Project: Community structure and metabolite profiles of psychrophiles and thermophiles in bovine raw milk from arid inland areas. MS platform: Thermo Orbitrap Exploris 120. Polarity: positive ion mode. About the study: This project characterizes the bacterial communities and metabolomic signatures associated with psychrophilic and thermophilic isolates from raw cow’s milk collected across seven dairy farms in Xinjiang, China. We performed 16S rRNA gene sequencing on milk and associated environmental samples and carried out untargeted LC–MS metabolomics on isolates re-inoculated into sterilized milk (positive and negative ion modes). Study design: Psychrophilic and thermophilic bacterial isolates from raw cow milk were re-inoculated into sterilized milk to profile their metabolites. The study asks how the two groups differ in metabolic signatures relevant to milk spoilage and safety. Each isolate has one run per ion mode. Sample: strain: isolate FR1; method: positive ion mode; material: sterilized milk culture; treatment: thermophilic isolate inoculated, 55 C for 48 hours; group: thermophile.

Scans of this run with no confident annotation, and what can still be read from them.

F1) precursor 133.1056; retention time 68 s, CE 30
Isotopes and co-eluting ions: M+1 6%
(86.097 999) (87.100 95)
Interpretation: [M+H]+ of C6H13NO2; a weak lead is Leucine, CC(C)CC(N)C(=O)O or something close to it. Likely class: Carboxylic acids and derivatives. The selected precursor is its M+1 isotope peak.

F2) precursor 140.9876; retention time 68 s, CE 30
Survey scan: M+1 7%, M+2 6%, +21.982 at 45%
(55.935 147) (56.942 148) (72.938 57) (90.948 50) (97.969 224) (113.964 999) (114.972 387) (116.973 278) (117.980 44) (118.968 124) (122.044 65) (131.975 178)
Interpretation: Likely inorganic or metal-containing ion.

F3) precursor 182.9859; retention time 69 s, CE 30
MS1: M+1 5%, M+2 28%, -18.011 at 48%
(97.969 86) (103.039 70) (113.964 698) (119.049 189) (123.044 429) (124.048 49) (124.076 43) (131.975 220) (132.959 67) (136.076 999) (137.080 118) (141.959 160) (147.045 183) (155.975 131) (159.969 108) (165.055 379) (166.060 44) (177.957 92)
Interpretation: Mass differences fit HCN to 155.975.

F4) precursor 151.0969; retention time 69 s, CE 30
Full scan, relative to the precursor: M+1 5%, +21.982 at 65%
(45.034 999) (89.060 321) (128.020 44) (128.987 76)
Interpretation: Likely Triethylene glycol, OCCOCCOCCO (C6H14O4, [M+H]+).
Ranked candidates for C6H14O4 [M+H]+: Triethylene glycol, OCCOCCOCCO, p=78% | something else, p=22%
Peaks: 89.060 = C4H9O2+ from *CCOCCO | 45.034 = C2H5O+

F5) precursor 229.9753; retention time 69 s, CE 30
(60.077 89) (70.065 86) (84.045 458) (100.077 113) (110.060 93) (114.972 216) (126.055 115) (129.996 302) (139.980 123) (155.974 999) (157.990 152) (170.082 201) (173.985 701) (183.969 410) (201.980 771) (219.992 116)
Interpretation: Likely inorganic or metal-containing ion.

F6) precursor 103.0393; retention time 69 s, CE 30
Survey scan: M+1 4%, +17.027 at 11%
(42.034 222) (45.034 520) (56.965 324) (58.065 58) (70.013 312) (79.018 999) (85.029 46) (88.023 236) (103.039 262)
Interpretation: Ion formula C4H7O3+; adduct and structure open. Some main peaks are unassigned, so the spectrum may be mixed.

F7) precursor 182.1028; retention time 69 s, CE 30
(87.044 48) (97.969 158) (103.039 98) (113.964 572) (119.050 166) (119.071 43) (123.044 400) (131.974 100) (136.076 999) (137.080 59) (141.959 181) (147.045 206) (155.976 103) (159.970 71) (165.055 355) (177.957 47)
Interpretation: C6H16NO5+; most likely C6H12O5 as [M+NH4]+. No structure assigned. Some main peaks are unassigned, so the spectrum may be mixed. The spectrum may be mixed.

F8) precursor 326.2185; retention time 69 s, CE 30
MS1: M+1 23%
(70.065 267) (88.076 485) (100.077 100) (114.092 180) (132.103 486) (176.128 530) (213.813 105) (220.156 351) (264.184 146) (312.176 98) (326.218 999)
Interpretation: C14H32NO7+; most likely C14H31NO7 as [M+H]+. No structure assigned.
Ranked candidates for C14H31NO7 [M+H]+: OCCOCCNCCOCCOCCOCCOCCO, p=21% | 2-[bis[2-[2-(2-hydroxyethoxy)ethoxy]ethyl]amino]ethanol, OCCOCCOCCN(CCO)CCOCCOCCO, p=13% | OCCOCCOCCN(CCOCCO)CCOCCO, p=10% | OCCOCCOCCNCCOCCOCCOCCO, p=9% | something else, p=47%
Peaks: 326.218 = C14H32NO7+ (precursor) | 220.156 = C10H22NO4+ | 176.128 = C8H18NO3+ | 132.103 = C6H14NO2+ | 114.092 = C6H12NO+ | 100.077 = C5H10NO+ | 88.076 = C4H10NO+ | 70.065 = C4H8N+

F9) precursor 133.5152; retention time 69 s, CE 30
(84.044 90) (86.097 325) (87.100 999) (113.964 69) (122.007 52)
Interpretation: Not annotated. The spectrum may be mixed.

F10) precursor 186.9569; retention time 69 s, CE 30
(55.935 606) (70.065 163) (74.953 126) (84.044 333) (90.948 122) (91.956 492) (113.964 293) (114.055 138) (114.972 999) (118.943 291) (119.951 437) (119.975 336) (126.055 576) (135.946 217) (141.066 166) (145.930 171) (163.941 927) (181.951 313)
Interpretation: Likely inorganic or metal-containing ion. The spectrum may be mixed.

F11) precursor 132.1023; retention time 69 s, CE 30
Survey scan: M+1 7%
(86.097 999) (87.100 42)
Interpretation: Likely Leucine, CC(C)CC(N)C(=O)O or a close isomer (C6H13NO2, [M+H]+). Likely class: Carboxylic acids and derivatives.
Ranked candidates for C6H13NO2 [M+H]+: Leucine, CC(C)CC(N)C(=O)O, p=82% | something else, p=18%
Peaks: 86.097 = C5H12N+

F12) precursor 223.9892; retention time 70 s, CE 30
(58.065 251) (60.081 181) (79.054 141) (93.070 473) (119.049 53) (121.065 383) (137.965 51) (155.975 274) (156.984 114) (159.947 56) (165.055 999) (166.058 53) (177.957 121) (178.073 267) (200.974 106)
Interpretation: Likely inorganic or metal-containing ion. A better scan would help confirm this. The spectrum may be mixed.

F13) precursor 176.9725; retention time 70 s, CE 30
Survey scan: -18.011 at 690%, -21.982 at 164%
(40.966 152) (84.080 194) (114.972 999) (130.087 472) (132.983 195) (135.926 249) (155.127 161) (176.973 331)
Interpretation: Likely inorganic or metal-containing ion.

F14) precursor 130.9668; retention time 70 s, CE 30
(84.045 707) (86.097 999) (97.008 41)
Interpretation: Probably not a sample metabolite as such: iron adduct ion, FeC2H5NO2+. A better scan would help confirm this.

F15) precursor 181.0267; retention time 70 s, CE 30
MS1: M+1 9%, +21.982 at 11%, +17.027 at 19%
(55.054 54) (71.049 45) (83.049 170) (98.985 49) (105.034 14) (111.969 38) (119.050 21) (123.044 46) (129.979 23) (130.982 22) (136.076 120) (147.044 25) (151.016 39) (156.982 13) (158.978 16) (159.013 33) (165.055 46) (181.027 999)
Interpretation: Best ion formula, uncertain: C5H10O5P+.

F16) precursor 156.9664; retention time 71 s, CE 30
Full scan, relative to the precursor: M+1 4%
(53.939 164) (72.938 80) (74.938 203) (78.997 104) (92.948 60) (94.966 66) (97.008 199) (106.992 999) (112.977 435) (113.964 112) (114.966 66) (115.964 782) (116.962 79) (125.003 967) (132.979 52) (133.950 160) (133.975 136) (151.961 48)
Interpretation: Likely inorganic or metal-containing ion.

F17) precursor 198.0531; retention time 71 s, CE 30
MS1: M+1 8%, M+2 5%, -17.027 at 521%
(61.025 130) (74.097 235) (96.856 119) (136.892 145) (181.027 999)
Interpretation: Best ion formula, uncertain: C5H13NO5P+.
Ranked candidates for C5H9O5P [M+NH4]+: O=P12OCC(CO)(CO1)CO2, p=15% | something else, p=85%
Peaks: 181.027 = C5H10O5P+ | 74.097 = C4H12N+

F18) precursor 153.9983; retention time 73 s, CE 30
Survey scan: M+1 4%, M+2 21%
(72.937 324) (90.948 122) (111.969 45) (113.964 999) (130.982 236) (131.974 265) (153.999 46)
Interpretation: Likely inorganic or metal-containing ion.

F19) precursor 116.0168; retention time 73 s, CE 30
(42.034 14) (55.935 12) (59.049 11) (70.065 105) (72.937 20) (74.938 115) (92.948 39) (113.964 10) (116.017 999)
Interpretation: Likely inorganic or metal-containing ion. The spectrum may be mixed.

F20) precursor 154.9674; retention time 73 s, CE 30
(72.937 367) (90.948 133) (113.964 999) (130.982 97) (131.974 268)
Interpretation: Likely inorganic or metal-containing ion. The spectrum may be mixed.

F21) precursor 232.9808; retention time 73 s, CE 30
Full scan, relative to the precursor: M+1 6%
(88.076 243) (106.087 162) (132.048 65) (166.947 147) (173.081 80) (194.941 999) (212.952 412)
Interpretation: Likely inorganic or metal-containing ion.

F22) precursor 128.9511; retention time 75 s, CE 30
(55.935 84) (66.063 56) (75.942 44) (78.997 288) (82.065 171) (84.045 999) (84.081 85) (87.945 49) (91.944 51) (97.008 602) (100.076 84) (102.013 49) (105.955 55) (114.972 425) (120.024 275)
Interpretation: Best ion formula, uncertain: C2H3Cl2O2+. This spectrum alone may not be enough to confirm it. Some main peaks are unassigned, so the spectrum may be mixed.

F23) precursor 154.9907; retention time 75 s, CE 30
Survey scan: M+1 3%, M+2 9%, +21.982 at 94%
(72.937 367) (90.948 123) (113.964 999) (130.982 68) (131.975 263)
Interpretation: Likely inorganic or metal-containing ion.

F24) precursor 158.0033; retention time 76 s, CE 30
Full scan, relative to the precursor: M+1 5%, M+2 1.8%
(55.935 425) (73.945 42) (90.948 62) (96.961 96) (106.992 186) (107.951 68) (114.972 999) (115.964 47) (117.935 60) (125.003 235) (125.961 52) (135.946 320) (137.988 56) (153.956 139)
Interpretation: Likely inorganic or metal-containing ion.

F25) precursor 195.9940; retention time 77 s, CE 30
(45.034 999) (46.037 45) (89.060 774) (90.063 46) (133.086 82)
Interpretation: Likely inorganic or metal-containing ion. A better scan would help confirm this. The spectrum may be mixed.
